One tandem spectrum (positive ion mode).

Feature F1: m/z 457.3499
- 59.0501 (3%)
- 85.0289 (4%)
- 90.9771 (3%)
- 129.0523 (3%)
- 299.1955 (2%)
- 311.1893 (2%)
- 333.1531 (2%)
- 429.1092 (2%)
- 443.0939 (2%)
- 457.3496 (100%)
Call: Small ions: 85.0289 C4H5O2+. Formula: undetermined. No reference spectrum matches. It comes off at 27.5 min.

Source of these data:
Source: Bathymodiolus puteoserpentis
Instrument: Q Exactive
Preparation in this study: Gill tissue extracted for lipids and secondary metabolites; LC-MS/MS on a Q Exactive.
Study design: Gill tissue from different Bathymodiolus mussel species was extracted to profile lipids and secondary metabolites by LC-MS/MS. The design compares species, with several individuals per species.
Material: gill tissue
Title: Bathymodiolus comp
